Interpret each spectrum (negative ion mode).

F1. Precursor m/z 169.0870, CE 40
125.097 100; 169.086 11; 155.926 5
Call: Likely formula C9H14O3 ([M-H]-, ion C9H13O3-). This scan alone may not settle the call. Eluted at 13.1 min.
Structure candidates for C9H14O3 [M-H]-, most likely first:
CC(=O)C1CC(C(=O)O)C1(C)C: 13%
2,2-dimethyl-4-oxocyclohexane-1-carboxylic acid, CC1(C)CC(=O)CCC1C(=O)O: 7%
3,3-dimethyl-4-oxocyclohexane-1-carboxylic acid, CC1(C)CC(C(=O)O)CCC1=O: 4%
2,2-dimethyl-5-oxocyclohexane-1-carboxylic acid, CC1(C)CCC(=O)CC1C(=O)O: 4%
1-methyl-2-oxabicyclo[2.2.2]octane-3-carboxylic acid, CC12CCC(CC1)C(C(=O)O)O2: 3%
not listed: 69%
Annotated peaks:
169.086 C9H13O3- (precursor)
125.097 C8H13O- (CO2 lost)

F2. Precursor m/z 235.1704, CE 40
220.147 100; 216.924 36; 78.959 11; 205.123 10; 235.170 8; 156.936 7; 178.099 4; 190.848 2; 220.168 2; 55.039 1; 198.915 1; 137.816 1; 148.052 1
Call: Tentatively 2,6-di-tert-butyl-4-methoxyphenol, COc1cc(C(C)(C)C)c(O)c(C(C)(C)C)c1 (C15H24O2, [M-H]-). The spectrum may be mixed. Eluted at 13.0 min.
Structure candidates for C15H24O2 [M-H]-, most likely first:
2,6-di-tert-butyl-4-methoxyphenol, COc1cc(C(C)(C)C)c(O)c(C(C)(C)C)c1: 55%
2,5-Di-tert-butyl-4-methoxyphenol, COc1cc(C(C)(C)C)c(O)cc1C(C)(C)C: 17%
not listed: 28%
Annotated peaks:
235.170 C15H23O2- (precursor)
220.147 C14H20O2-•
205.123 C13H17O2- (C2H6 lost)

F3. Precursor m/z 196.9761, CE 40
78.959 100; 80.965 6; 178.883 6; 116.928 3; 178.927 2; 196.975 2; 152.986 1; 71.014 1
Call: Likely inorganic or metal-containing ion. The spectrum may be mixed. Eluted at 13.1 min.

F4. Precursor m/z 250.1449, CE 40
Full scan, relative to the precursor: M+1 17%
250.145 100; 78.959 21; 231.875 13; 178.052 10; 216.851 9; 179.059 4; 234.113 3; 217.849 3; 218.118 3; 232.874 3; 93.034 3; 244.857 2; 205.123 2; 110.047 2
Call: Losses from the precursor: CH4O to 218.118, CH3NO to 205.123. No confident formula. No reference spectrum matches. Eluted at 13.1 min.

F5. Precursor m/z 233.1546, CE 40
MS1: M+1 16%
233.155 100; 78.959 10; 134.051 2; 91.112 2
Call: Tentative composition C15H21O2-. Eluted at 13.2 min.

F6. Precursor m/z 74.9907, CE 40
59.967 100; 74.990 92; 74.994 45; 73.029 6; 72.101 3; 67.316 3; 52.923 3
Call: Likely inorganic or metal-containing ion. The spectrum may be mixed. Eluted at 12.9 min.

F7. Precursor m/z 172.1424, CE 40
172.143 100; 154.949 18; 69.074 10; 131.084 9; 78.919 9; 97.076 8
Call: Composition C10H19O2-; not identified further. The selected precursor is its M+1 isotope peak. Eluted at 13.2 min.

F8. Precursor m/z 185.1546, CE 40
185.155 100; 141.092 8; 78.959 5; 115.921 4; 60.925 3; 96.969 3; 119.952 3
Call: Tentative composition C11H21O2-. Eluted at 13.0 min.

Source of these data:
Instrument: Thermo Q Exactive HF-X Orbitrap
Study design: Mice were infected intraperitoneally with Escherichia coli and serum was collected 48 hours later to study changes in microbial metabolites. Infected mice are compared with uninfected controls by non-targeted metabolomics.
Run type: pooled QC
Method: negative ion data-dependent MS/MS
This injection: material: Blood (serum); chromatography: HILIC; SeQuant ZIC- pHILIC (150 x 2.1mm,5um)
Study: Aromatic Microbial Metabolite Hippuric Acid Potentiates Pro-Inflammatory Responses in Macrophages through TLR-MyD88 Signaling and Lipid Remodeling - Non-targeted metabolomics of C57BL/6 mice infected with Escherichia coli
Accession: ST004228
